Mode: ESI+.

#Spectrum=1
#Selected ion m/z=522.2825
81.070  5 = C6H9+,
88.039  6 = C3H6NO2+,
95.085  4 = C7H11+,
98.984  9 = H4O4P+,
106.049  3,
107.083  3,
109.102  3,
123.115  3,
133.100  3,
149.130  3,
155.009  8,
163.147  3,
173.020  13 = C3H10O6P+,
184.074  3,
194.066  3,
245.226  4,
263.237  10 = C18H31O+,
337.273  100 = C21H37O3+,
338.276  26,
339.276  5,
350.269  13 = C21H36NO3+,
351.273  4
Likely the lipid LPS 18:2 (C24H44NO9P, [M+H]+). Confidence 0.72. RT 6.6 min.

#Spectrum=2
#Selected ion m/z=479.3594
121.101  5 = C9H13+,
133.098  5,
169.071  44 = C6H9N4O2+,
170.092  27 = C7H12N3O2+,
175.146  7,
180.110  5,
184.070  10 = C7H10N3O3+,
195.075  28 = C9H11N2O3+,
196.082  100,
197.086  12,
197.140  13,
239.238  4,
241.128  27 = C10H17N4O3+,
337.273  5 = C21H37O3+,
476.313  5,
479.359  46 = precursor
Composition C26H47N4O4+; not identified further. Class: Carboxylic acids and derivatives. A better scan would help confirm this. Confidence 0.94. RT 6.7 min.

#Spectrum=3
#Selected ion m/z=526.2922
95.085  3,
105.071  4,
120.964  3,
131.084  4 = C10H11+,
133.100  5 = C10H13+,
145.099  3,
157.101  3,
176.991  5,
195.000  10,
354.277  6,
355.287  4,
361.272  7 = C23H37O3+,
383.257  4,
385.276  29,
386.276  9,
401.265  8,
402.267  4,
463.222  18 = C25H36O6P+ (C2H9NO lost),
481.232  100 = C25H38O7P+ (C2H7N lost),
482.237  26,
483.240  4,
524.272  12
Ion formula probably C27H45NO7P+. Confidence 0.84. RT 6.8 min.

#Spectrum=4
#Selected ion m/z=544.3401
86.097  3,
104.106  23 = C5H14NO+,
124.999  8 = C2H6O4P+,
146.981  6,
184.073  100 = C5H15NO4P+,
185.076  6,
258.111  3,
337.274  3,
483.249  27,
484.252  7,
526.328  5 = C28H49NO6P+ (H2O lost),
542.322  5,
544.341  21 = precursor
Likely the lipid LPC 20:4 (C28H50NO7P, [M+H]+). Confidence 0.73. RT 6.8 min.

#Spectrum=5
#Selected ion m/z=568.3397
86.096  8 = C5H12N+,
104.107  37 = C5H14NO+,
105.108  2,
124.997  4,
146.981  7,
184.072  100 = C5H15NO4P+,
185.076  6,
258.110  3,
361.277  2,
383.253  3,
387.291  3,
432.218  4,
463.222  2,
507.248  55,
508.252  16,
550.326  3,
551.326  2,
566.325  8,
568.336  24 = precursor
Likely the lipid LPC 22:6 (C30H50NO7P, [M+H]+). A better scan would help confirm this. Confidence 0.80. RT 6.8 min.

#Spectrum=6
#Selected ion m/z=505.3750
109.075  7 = C6H9N2+,
124.086  5 = C6H10N3+,
126.101  10 = C6H12N3+,
127.104  2,
150.101  5,
153.065  11 = C7H9N2O2+,
168.111  3,
170.091  46 = C7H12N3O2+,
171.096  5,
180.112  8 = C9H14N3O+,
197.140  21,
198.140  2,
224.100  12,
225.110  2,
241.129  83 = C10H17N4O3+,
242.132  8,
265.253  2,
336.292  4,
337.274  2,
461.384  5 = C27H49N4O2+ (CO2 lost),
487.369  2,
505.375  100 = precursor
Tentatively CCCCCCCCC=CCCCCCCCC(=O)NCCC(=O)NC(Cc1cncn1C)C(=O)O or a related isomer (C28H48N4O4, [M+H]+). Class: Carboxylic acids and derivatives. Confidence 0.68. RT 6.9 min.
Candidates for C28H48N4O4 [M+H]+, with the chance of each: 0.68 CCCCCCCCC=CCCCCCCCC(=O)NCCC(=O)NC(Cc1cncn1C)C(=O)O; 0.32 not listed

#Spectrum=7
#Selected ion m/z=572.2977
88.039  10 = C3H6NO2+,
98.983  10 = H4O4P+,
104.106  20 = C5H14NO+,
105.070  5 = C8H9+,
119.084  7,
125.000  6 = C2H6O4P+,
131.086  8,
133.102  6,
145.100  7 = C11H13+,
147.115  7 = C11H15+,
155.010  7 = C3H8O5P+,
173.019  13,
184.072  100 = C5H15NO4P+,
185.078  5,
229.196  7,
295.240  7 = C22H31+,
313.249  12 = C22H33O+,
387.291  61,
388.292  21,
400.285  9,
552.346  6,
570.357  20
Tentatively the lipid LPS 22:5 (C28H46NO9P, [M+H]+). Confidence 0.54. RT 7.0 min.

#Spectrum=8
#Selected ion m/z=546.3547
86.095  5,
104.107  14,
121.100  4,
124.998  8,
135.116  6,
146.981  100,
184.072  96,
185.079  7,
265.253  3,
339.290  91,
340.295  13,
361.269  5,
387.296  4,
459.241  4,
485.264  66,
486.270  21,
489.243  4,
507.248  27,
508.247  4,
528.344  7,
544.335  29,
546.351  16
Composition C28H53NO7P+; not identified further. RT 7.1 min.

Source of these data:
Source given for the study: food metagenome
Instrument: maXis
Sample metadata: method: C18 RP-UHPLC, positive ESI, maXis Impact; extract: ethanol-water (19:1); material: ground meat; strain: Kroger brand
Dataset: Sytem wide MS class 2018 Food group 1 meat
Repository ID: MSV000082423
